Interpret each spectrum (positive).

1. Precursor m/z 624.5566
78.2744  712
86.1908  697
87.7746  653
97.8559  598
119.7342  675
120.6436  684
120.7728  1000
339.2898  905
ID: Tentative composition C38H74NO5+. This scan alone may not settle the call. Much of the strong signal is not assigned to this ion. The spectrum may be mixed. Elutes at 1012 s. CE 30.

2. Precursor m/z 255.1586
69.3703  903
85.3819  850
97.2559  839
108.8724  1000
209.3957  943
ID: Tentative composition C14H23O4+. This scan alone may not settle the call. Much of the strong signal is not assigned to this ion. The spectrum may be mixed. Elutes at 1012 s. CE 30.

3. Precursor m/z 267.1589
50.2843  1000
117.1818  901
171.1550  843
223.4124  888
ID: Tentative composition C15H23O4+. This scan alone may not settle the call. Much of the strong signal is not assigned to this ion. Elutes at 1012 s. CE 30.

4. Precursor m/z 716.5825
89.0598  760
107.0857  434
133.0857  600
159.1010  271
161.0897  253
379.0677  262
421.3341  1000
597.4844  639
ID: Composition C44H78NO6+; not identified further. This scan alone may not settle the call. Elutes at 1012 s. CE 30.

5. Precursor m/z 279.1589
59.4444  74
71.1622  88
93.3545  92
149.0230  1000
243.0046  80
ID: Composition C16H23O4+; not identified further. Likely class: Benzene and substituted derivatives. This scan alone may not settle the call. Elutes at 1013 s. CE 30.
Possible structures for C16H22O4 [M+H]+ (probability): MEHP, CCCCC(CC)COC(=O)c1ccccc1C(=O)O (0.23); Octyl hydrogen phthalate, CCCCCCCCOC(=O)c1ccccc1C(=O)O (0.05); Dibutyl phthalate, CCCCOC(=O)c1ccccc1C(=O)OCCCC (0.04); Diisobutyl phthalate, CC(C)COC(=O)c1ccccc1C(=O)OCC(C)C (0.03); other (0.65)
Peak formulas, by exact mass: 149.0230: C8H5O3+

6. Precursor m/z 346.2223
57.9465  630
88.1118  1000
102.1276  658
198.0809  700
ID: Tentative composition C17H32NO6+. This scan alone may not settle the call. Elutes at 1013 s. CE 30.
Peak formulas, by exact mass: 88.1118: C5H14N+; 102.1276: C6H16N+

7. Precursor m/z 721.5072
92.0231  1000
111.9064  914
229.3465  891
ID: Tentative composition C44H70N2O4P+. Another ion of the same compound would help confirm this. Elutes at 1013 s. CE 30.

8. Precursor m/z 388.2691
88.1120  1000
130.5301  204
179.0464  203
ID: Tentative composition C20H38NO6+. Another ion of the same compound would help confirm this. The spectrum may be mixed. Elutes at 1013 s. CE 30.
Peak formulas, by exact mass: 88.1120: C5H14N+

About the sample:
Source: Caenorhabditis elegans
MS platform: Thermo Orbitrap ID-X Tribrid
Study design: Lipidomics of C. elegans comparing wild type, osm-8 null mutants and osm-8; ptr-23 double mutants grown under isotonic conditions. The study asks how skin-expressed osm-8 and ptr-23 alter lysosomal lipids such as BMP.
Run details: medium: NGM plates with OP50, 51 mM NaCl; method: positive mode lipidomics, C18; material: whole worms (day 1 adults); time: day 1 adult; genotype: osm-8(dr170) ptr-23(dr180) double mutant
Dataset: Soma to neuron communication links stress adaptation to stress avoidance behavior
